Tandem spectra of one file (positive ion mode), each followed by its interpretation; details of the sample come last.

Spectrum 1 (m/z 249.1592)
strong (>30%): 136.0720 [C6H11NNaO+]
medium (5-30%): 58.9118 102.0016 135.8481 137.0730 138.0935 169.0729 171.1001 190.9431 194.9100 218.8991
Assignment: Composition C12H22N2NaO2+; not identified further. A better scan would help confirm this. Estimated probability 0.95. Observed at 2.6 min.

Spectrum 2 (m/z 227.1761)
strong (>30%): 114.0911 [C6H12NO+]
medium (5-30%): 55.9259 101.8590 115.0947 116.0961 138.9658 142.0816 150.8726 174.9090 184.0971 193.0003
weak (<5%): 96.0780 122.8392 140.0110
Assignment: Ion formula probably C12H23N2O2+. A better scan would help confirm this. Estimated probability 0.85. Observed at 2.6 min.

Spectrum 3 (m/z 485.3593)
strong (>30%): 102.0912 [C5H12NO+] 485.3535 [C26H49N2O6+ precursor]
medium (5-30%): 82.0215 123.1167 [C9H15+] 128.1092 146.9961 156.9538 169.0910 184.1682 [C11H22NO+] 302.1951 [C15H28NO5+] 303.1988 350.8759 414.8301 450.3141
Assignment: [M+H]+ of C26H48N2O6; best candidate, uncertain: CC1(C)CC(OC(=O)CCC(=O)OC2CC(C)(C)N(CCO)C(C)(C)C2)CC(C)(C)N1CCO. A better scan would help confirm this. Estimated probability 0.62. Observed at 2.8 min.
Ranked candidates for C26H48N2O6 [M+H]+: CC1(C)CC(OC(=O)CCC(=O)OC2CC(C)(C)N(CCO)C(C)(C)C2)CC(C)(C)N1CCO, p=0.62; CCON1C(C)(C)CC(OC(=O)CCC(=O)OC2CC(C)(C)N(OCC)C(C)(C)C2)CC1(C)C, p=0.03; other, p=0.35

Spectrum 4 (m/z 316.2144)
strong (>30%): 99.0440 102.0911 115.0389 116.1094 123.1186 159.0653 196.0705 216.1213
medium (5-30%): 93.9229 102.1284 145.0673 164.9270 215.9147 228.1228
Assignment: Ion formula probably C16H30NO5+. A better scan would help confirm this. Some main peaks are unassigned, so the spectrum may be mixed. Observed at 2.9 min.

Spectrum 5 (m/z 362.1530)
strong (>30%): 261.1030 318.1600 [C17H21FN3O2+ (CO2 lost)]
medium (5-30%): 177.0608 178.0288 193.0381 205.0769 [C11H10FN2O+] 219.0531 221.0710 [C11H10FN2O2+] 232.0594 [C12H10NO4+] 233.0735 241.0976 253.1246 262.1046 301.1277
Assignment: Likely Levofloxacin, CC1COc2c(N3CCN(C)CC3)c(F)cc3c(=O)c(C(=O)O)cn1c23 (C18H20FN3O4, [M+H]+). Likely class: Quinolines and derivatives. Estimated probability 0.78. Observed at 3.1 min.
Ranked candidates for C18H20FN3O4 [M+H]+: Levofloxacin, CC1COc2c(N3CCN(C)CC3)c(F)cc3c(=O)c(C(=O)O)cn1c23, p=0.78; CC1CN(c2c(F)cc3c(=O)c(C(=O)O)cn4c3c2OCC4C)CCN1, p=0.05; other, p=0.17

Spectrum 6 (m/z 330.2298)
strong (>30%): 116.1080 [C6H14NO+]
medium (5-30%): 71.0100 107.0909 114.0933 115.0344 121.1006 [C9H13+] 123.1161 [C9H15+] 142.1217 [C8H16NO+] 143.1321 155.0622 158.0480 198.1856 [C12H24NO+] 202.8898 290.1637
Assignment: Likely formula C17H31NO5 ([M+H]+, ion C17H32NO5+). A better scan would help confirm this. Estimated probability 0.81. Observed at 3.2 min.

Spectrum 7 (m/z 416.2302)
strong (>30%): 159.0655 [C7H11O4+] 216.1218 [C10H18NO4+]
medium (5-30%): 82.0648 [C5H8N+] 94.0483 [C2H8NO3+] 99.0452 [C5H7O2+] 115.0404 [C5H7O3+] 123.1157 [C9H15+] 145.0500 [C6H9O4+] 149.0278 166.1613 176.0948 202.1096 218.1254 242.1433
Assignment: Likely formula C20H33NO8 ([M+H]+, ion C20H34NO8+). A better scan would help confirm this. Estimated probability 0.90. Observed at 3.2 min.
Ranked candidates for C20H33NO8 [M+H]+: COC(=O)CCC(=O)OCCN1C(C)(C)CC(OC(=O)CCC(=O)O)CC1(C)C (in silico), p=0.14; other, p=0.86

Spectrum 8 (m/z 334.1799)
strong (>30%): 120.0578
medium (5-30%): 84.1165 115.0401 116.8479 121.0635 122.0536 123.1164 [C9H15+] 202.1126 245.8784 306.0066
weak (<5%): 71.8865 146.0743 216.9365 318.0578
Assignment: [M+Na]+ of C20H25NO2; best candidate, uncertain: Adiphenine, CCN(CC)CCOC(=O)C(c1ccccc1)c1ccccc1. Another ion of the same compound would help confirm this. Estimated probability 0.54. Observed at 3.2 min.

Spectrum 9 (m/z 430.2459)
strong (>30%): 159.0659 [C7H11O4+] 216.1215 [C10H18NO4+]
medium (5-30%): 61.0668 99.0465 102.0897 [C5H12NO+] 115.0395 [C5H7O3+] 115.0605 121.0983 123.1185 143.8855 156.1296 217.1277 242.1352 [C12H20NO4+] 249.1568
Assignment: Likely COC(=O)CCC(=O)OCCN1C(C)(C)CC(OC(=O)CCC(=O)OC)CC1(C)C (C21H35NO8, [M+H]+). Estimated probability 0.75. Observed at 3.4 min.
Ranked candidates for C21H35NO8 [M+H]+: COC(=O)CCC(=O)OCCN1C(C)(C)CC(OC(=O)CCC(=O)OC)CC1(C)C, p=0.75; other, p=0.25

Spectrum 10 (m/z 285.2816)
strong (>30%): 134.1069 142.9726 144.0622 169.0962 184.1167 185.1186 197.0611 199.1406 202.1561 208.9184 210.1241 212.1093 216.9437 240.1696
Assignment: Ion formula probably C18H37O2+. A better scan would help confirm this. Some main peaks are unassigned, so the spectrum may be mixed. Observed at 3.5 min.

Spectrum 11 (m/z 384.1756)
strong (>30%): 210.0357 221.1086 247.1228 253.0787 [C15H13N2S+] 279.0966 [C17H15N2S+]
medium (5-30%): 132.1025 [C6H14NO2+] 158.1172 [C8H16NO2+] 182.9487 196.0762 201.1163 202.1082 248.1237 254.0862 255.0712
Assignment: Likely Quetiapine, OCCOCCN1CCN(C2=Nc3ccccc3Sc3ccccc32)CC1 (C21H25N3O2S, [M+H]+). Likely class: Benzothiazepines. Estimated probability 0.78. Observed at 3.7 min.
Ranked candidates for C21H25N3O2S [M+H]+: Quetiapine, OCCOCCN1CCN(C2=Nc3ccccc3Sc3ccccc32)CC1, p=0.78; COCC(CO)N1CCN(C2=Nc3ccccc3Sc3ccccc32)CC1, p=0.11; COC(CO)CN1CCN(C2=Nc3ccccc3Sc3ccccc32)CC1, p=0.03; other, p=0.08

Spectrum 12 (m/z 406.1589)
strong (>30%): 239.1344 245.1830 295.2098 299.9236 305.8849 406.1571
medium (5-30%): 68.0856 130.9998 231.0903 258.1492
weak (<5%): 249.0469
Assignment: Composition C21H25N3NaO2S+; not identified further. Another ion of the same compound would help confirm this. Observed at 3.7 min.

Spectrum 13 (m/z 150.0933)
strong (>30%): 105.0700 [C8H9+ (CH3NO lost)] 106.0652 [C7H8N+ (C2H4O lost)]
medium (5-30%): 104.0582 107.0715 120.9867 136.1081 136.9359
Assignment: Likely formula C9H11NO ([M+H]+, ion C9H12NO+). Estimated probability 0.74. Observed at 3.9 min.
Ranked candidates for C9H11NO [M+H]+: N-(2,4-Dimethylphenyl)formamide, Cc1ccc(NC=O)c(C)c1, p=0.30; other, p=0.70

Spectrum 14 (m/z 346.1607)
strong (>30%): 172.0901 [C7H14N3S+] 172.1161 [C9H18NS+] 197.0910 198.1127 202.1080 208.1079 [C10H14N3O2+] 209.1197 210.1049 [C10H16N3S+] 224.1178 [C14H14N3+] 252.1521 253.1580 254.1586 346.1575 [C18H24N3O2S+ precursor]
medium (5-30%): 207.0918 [C14H11N2+]
Assignment: Likely CCS(=O)(=O)Nc1cccc(C(=C2CCCCC2)c2c[nH]cn2)c1 (C18H23N3O2S, [M+H]+). Estimated probability 0.83. Observed at 3.9 min.
Ranked candidates for C18H23N3O2S [M+H]+: CCS(=O)(=O)Nc1cccc(C(=C2CCCCC2)c2c[nH]cn2)c1, p=0.83; other, p=0.17

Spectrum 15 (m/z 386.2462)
strong (>30%): 194.1175 [C11H16NO2+]
medium (5-30%): 102.0881 109.0656 [C7H9O+] 113.8893 123.0709 139.1105 [C9H15O+] 176.0936 195.1172 [C15H15+] 196.9186 203.2556 235.1165 236.1583 241.0989 [C14H13N2O2+] 386.2436 [C22H32N3O3+ precursor]
Assignment: Likely COc1ccccc1N1CCN(CCN2C(=O)CC3(CCCC3)CC2=O)CC1 (C22H31N3O3, [M+H]+). Likely class: Diazinanes. Estimated probability 0.83. Observed at 3.9 min.
Ranked candidates for C22H31N3O3 [M+H]+: COc1ccccc1N1CCN(CCN2C(=O)CC3(CCCC3)CC2=O)CC1, p=0.83; other, p=0.17

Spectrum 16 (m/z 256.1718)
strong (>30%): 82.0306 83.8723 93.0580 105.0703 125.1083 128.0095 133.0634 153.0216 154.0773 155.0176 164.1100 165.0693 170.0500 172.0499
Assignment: Ion formula probably C17H22NO+. A better scan would help confirm this. Some main peaks are unassigned, so the spectrum may be mixed. Observed at 4.0 min.

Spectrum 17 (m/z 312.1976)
strong (>30%): 165.0712 [C13H9+] 167.0857 [C13H11+]
medium (5-30%): 107.9390 152.0586 153.0734 166.0739 167.0526 168.0896 184.1098 [C13H14N+] 228.0893 239.1039 [C16H15O2+ (C4H11N lost)] 240.1079 243.1136 244.1200
Assignment: [M+H]+ of C20H25NO2; best candidate, uncertain: Adiphenine, CCN(CC)CCOC(=O)C(c1ccccc1)c1ccccc1. Estimated probability 0.58. Observed at 4.1 min.
Ranked candidates for C20H25NO2 [M+H]+: Adiphenine, CCN(CC)CCOC(=O)C(c1ccccc1)c1ccccc1, p=0.58; other, p=0.42

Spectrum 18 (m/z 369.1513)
strong (>30%): 112.1115 [C7H14N+] 158.9757 [C7H5Cl2+] 160.9741 218.0131 [C9H10Cl2NO+] 220.0123 298.0762 [C15H18Cl2NO+ (C4H9N lost)] 300.0713
medium (5-30%): 104.9228 110.0961 [C7H12N+] 113.1140 129.0096 [C6H6ClO+] 170.1668 219.0139 299.0754
Assignment: Likely CN(C(=O)Cc1ccc(Cl)c(Cl)c1)C1CCCCC1N1CCCC1 (C19H26Cl2N2O, [M+H]+). Estimated probability 0.88. Observed at 4.1 min.
Ranked candidates for C19H26Cl2N2O [M+H]+: CN(C(=O)Cc1ccc(Cl)c(Cl)c1)C1CCCCC1N1CCCC1, p=0.88; other, p=0.12

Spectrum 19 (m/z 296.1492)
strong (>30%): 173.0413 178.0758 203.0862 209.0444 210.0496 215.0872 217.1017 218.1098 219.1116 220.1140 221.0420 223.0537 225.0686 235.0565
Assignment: Ion formula probably C19H22NS+. Some main peaks are unassigned, so the spectrum may be mixed. Observed at 4.1 min.

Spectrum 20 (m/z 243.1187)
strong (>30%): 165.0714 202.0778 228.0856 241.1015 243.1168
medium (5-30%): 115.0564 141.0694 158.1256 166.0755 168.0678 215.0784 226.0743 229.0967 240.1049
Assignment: Ion formula probably C19H15+. A better scan would help confirm this. Some main peaks are unassigned, so the spectrum may be mixed. Observed at 4.2 min.

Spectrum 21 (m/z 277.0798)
strong (>30%): 165.0691 [C10H10FO+] 241.1019
medium (5-30%): 85.9372 123.0841 166.0731 168.0561 199.0320 [C5H6F3N2O3+ (C6H6 lost)] 226.0799 227.0867 239.0822 [C11H12FN2O3+ (F2 lost)] 240.0797 242.1109 243.1167 244.1151
Assignment: Ion formula probably C11H12F3N2O3+. A better scan would help confirm this. Estimated probability 0.84. Observed at 4.4 min.
Ranked candidates for C11H11F3N2O3 [M+H]+: Flutamide, CC(C)C(=O)Nc1ccc([N+](=O)[O-])c(C(F)(F)F)c1, p=0.19; other, p=0.81

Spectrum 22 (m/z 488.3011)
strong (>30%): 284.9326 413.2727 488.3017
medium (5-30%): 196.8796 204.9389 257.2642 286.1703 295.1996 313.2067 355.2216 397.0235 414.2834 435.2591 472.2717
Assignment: Ion formula probably C26H43NNaO6+. A better scan would help confirm this. Observed at 4.4 min.

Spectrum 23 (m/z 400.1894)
strong (>30%): 113.1084 [C6H13N2+] 141.1397 [C8H17N2+] 240.0880 [C12H18NS2+] 243.0188 272.0605
medium (5-30%): 114.1082 127.1200 199.1312 202.1053 217.0715 230.0178 239.0725 259.0624 [C15H15S2+] 314.1655 [C18H24N3S+ (C4H6S lost)]
Assignment: [M+H]+ of C22H29N3S2; best candidate, uncertain: thiethylperazine, CCSc1ccc2c(c1)N(CCCN1CCN(C)CC1)c1ccccc1S2. Likely class: Benzothiazines. Estimated probability 0.58. Observed at 4.4 min.
Ranked candidates for C22H29N3S2 [M+H]+: thiethylperazine, CCSc1ccc2c(c1)N(CCCN1CCN(C)CC1)c1ccccc1S2, p=0.58; CN1CCN(CCCN2c3ccccc3Sc3cc(CCS)ccc32)CC1, p=0.05; other, p=0.37

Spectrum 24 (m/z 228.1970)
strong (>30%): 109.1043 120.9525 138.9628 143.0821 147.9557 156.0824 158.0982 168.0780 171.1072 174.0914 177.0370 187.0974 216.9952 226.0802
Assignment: Ion formula probably C13H26NO2+. A better scan would help confirm this. Some main peaks are unassigned, so the spectrum may be mixed. Observed at 4.5 min.

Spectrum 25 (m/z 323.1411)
strong (>30%): 114.0326 132.0461 133.0293 [C8H5O2+] 142.0283 160.0395 [C9H6NO2+] 170.0246 188.0347 [C10H6NO3+]
medium (5-30%): 53.9696 103.0577 104.0492 [C7H6N+] 143.0293 161.0226 [C9H5O3+] 162.0542 [C9H8NO2+] 189.0408
Assignment: Likely Tyrphostin ag 555, N#CC(=Cc1ccc(O)c(O)c1)C(=O)NCCCc1ccccc1 (C19H18N2O3, [M+H]+). Likely class: Cinnamic acids and derivatives. Estimated probability 0.76. Observed at 4.5 min.
Ranked candidates for C19H18N2O3 [M+H]+: Tyrphostin ag 555, N#CC(=Cc1ccc(O)c(O)c1)C(=O)NCCCc1ccccc1, p=0.76; CCCc1ccc(NC(=O)C(C#N)=Cc2ccc(O)c(O)c2)cc1, p=0.09; other, p=0.15

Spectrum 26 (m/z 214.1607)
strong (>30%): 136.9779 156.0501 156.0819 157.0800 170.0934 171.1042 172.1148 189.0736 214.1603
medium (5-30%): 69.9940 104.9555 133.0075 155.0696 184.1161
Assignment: Ion formula probably C15H20N+. A better scan would help confirm this. Some main peaks are unassigned, so the spectrum may be mixed. Observed at 4.5 min.

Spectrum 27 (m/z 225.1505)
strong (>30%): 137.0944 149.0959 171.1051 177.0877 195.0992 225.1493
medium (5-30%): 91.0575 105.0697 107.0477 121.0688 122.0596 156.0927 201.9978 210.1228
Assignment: Ion formula probably C13H21O3+. A better scan would help confirm this. Observed at 4.7 min.

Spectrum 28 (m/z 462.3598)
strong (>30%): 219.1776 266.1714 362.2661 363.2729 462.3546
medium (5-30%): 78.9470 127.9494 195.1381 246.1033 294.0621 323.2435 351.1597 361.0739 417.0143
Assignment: Ion formula probably C28H48NO4+. A better scan would help confirm this. Some main peaks are unassigned, so the spectrum may be mixed. Observed at 4.8 min.

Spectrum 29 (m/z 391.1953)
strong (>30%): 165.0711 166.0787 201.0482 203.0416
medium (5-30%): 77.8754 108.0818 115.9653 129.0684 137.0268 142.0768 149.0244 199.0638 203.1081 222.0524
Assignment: [M+H]+ of C25H27ClN2; best candidate, uncertain: Meclizine, Cc1cccc(CN2CCN(C(c3ccccc3)c3ccc(Cl)cc3)CC2)c1. Some main peaks are unassigned, so the spectrum may be mixed. Observed at 4.9 min.

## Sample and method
Acquired on: maXis
Study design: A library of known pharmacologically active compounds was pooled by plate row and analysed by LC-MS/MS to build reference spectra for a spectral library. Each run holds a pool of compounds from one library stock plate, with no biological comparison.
Extract: methanol
Dose: 10 µM
Run type: standard
Data set: NIH Pharmacologically Active Library
